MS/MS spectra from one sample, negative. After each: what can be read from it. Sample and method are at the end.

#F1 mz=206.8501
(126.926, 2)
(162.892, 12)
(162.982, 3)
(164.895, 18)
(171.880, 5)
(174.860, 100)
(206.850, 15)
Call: Reads as inorganic or metal-containing ion. (p = 0.80). Retention time: 2181 s. Collision energy 21.5.

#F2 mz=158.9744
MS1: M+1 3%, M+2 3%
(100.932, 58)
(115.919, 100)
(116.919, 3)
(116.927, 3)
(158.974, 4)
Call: Reads as inorganic or metal-containing ion. (p = 0.80). Retention time: 2182 s. Collision energy 21.5.

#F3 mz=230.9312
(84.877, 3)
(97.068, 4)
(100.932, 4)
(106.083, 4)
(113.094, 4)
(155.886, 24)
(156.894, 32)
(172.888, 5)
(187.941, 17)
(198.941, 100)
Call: Reads as inorganic or metal-containing ion. (p = 0.80). Retention time: 2181 s. Collision energy 21.5.

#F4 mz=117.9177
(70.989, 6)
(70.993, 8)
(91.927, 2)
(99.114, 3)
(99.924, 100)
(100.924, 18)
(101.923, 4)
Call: Reads as inorganic or metal-containing ion. This scan alone may not settle the call. (p = 0.78) The spectrum may be mixed. Retention time: 2180 s. Collision energy 21.5.

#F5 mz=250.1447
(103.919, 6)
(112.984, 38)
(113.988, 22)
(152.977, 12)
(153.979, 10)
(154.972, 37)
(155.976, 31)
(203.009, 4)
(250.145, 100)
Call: Reads as inorganic or metal-containing ion. (p = 0.80) The spectrum may be mixed. Retention time: 2183 s. Collision energy 21.5.

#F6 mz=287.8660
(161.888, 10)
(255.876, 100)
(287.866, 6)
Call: Reads as inorganic or metal-containing ion. This scan alone may not settle the call. (p = 0.78). Retention time: 2181 s. Collision energy 21.5.

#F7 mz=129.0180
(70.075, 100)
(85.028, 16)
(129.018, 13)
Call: Reads as inorganic or metal-containing ion. This scan alone may not settle the call. (p = 0.78) The spectrum may be mixed. Retention time: 2183 s. Collision energy 21.5.

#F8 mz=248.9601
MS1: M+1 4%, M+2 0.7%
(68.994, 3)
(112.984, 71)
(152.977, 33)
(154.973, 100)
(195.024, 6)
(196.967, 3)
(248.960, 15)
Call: Reads as inorganic or metal-containing ion. (p = 0.80). Retention time: 2184 s. Collision energy 21.5.

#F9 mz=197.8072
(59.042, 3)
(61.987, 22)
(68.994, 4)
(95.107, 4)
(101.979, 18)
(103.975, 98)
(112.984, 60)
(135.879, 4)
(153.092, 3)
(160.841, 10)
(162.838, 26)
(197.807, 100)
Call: Reads as inorganic or metal-containing ion. (p = 0.80) The spectrum may be mixed. Retention time: 2182 s. Collision energy 21.5.

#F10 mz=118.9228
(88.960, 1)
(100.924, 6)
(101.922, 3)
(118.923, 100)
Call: Reads as inorganic or metal-containing ion. This scan alone may not settle the call. (p = 0.78) The spectrum may be mixed. Retention time: 2183 s. Collision energy 21.5.

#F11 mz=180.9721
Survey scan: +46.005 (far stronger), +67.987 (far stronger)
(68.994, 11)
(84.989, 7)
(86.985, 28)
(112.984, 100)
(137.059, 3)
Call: Reads as inorganic or metal-containing ion. (p = 0.80). Retention time: 2185 s. Collision energy 21.5.

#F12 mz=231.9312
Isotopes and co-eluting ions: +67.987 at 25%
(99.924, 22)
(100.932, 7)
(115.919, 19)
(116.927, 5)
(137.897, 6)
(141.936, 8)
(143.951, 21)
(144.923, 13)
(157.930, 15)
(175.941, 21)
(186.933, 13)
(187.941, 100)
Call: Reads as inorganic or metal-containing ion. (p = 0.80). Retention time: 2182 s. Collision energy 21.5.

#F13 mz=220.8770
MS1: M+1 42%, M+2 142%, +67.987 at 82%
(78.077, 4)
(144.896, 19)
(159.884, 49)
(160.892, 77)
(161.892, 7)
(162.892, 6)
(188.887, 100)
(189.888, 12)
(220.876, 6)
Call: Reads as inorganic or metal-containing ion. (p = 0.80). Retention time: 2184 s. Collision energy 21.5.

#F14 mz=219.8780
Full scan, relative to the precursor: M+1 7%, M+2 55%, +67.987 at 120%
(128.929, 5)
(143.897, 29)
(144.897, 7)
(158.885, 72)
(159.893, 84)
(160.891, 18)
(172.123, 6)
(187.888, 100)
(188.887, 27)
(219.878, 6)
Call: Reads as inorganic or metal-containing ion. (p = 0.80). Retention time: 2184 s. Collision energy 21.5.

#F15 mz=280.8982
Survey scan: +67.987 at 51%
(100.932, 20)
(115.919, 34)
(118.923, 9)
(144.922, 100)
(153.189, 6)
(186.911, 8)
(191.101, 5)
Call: Reads as inorganic or metal-containing ion. (p = 0.80). Retention time: 2181 s. Collision energy 21.5.

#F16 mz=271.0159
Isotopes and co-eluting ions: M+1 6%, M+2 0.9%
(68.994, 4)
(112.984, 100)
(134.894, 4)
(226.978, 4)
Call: Reads as inorganic or metal-containing ion. (p = 0.80). Retention time: 2183 s. Collision energy 21.5.

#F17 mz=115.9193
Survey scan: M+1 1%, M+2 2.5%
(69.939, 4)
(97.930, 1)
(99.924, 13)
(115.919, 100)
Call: Reads as inorganic or metal-containing ion. This scan alone may not settle the call. (p = 0.78). Retention time: 2183 s. Collision energy 21.5.

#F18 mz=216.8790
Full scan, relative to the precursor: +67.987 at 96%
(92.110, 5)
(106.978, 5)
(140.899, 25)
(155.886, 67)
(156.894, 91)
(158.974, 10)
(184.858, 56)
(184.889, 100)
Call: Reads as inorganic or metal-containing ion. (p = 0.80). Retention time: 2180 s. Collision energy 21.5.

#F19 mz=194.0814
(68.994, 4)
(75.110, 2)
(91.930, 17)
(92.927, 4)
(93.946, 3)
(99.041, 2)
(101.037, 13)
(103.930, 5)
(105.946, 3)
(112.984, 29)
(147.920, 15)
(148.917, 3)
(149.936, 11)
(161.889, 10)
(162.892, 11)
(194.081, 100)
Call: Reads as inorganic or metal-containing ion. This scan alone may not settle the call. (p = 0.78) The spectrum may be mixed. Retention time: 2181 s. Collision energy 21.5.

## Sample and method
Organism or sample type: Solanum lycopersicum
Mass spectrometer: Thermo Q Exactive Plus Orbitrap
Extract: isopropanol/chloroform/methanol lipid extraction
Treatment: hypoxia (48 h waterlogging)
Method: C30 reversed phase, negative mode
Strain: Moneymaker
Material: roots
Data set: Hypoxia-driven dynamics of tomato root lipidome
